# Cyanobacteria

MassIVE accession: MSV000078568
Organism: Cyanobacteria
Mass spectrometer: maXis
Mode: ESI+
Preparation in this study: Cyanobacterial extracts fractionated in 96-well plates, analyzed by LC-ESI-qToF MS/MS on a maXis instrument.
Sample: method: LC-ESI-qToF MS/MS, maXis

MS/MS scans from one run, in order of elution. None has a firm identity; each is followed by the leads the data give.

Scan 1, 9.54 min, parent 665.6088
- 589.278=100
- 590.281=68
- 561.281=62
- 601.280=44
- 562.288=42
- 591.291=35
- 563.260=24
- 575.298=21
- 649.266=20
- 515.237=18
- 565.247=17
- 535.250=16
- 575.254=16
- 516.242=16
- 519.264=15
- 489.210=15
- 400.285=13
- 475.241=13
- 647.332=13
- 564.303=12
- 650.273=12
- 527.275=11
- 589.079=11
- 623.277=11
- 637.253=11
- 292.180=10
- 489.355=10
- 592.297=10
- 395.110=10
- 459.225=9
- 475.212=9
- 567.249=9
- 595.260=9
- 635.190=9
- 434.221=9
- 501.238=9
Best ion formula, uncertain: C42H81O5+. This ion alone may not settle the call. Some main peaks are unassigned, so the spectrum may be mixed.

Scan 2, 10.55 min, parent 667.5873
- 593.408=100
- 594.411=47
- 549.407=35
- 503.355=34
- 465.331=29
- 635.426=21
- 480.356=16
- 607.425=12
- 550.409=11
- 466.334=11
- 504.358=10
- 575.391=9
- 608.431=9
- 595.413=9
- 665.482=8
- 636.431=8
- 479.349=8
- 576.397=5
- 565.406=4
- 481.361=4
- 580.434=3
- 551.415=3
Best ion formula, uncertain: C41H79O6+. This ion alone may not settle the call.

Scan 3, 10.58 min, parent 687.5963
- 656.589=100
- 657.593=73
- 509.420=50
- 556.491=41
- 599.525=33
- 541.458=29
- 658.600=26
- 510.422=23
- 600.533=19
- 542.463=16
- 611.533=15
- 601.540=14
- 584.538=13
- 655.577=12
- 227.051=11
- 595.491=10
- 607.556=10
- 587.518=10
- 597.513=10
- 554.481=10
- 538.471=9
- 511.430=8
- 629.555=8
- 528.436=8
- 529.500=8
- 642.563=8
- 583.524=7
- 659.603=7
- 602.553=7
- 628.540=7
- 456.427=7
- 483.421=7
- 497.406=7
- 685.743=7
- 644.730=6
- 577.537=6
Best ion formula, uncertain: C42H80NaO5+. This ion alone may not settle the call.
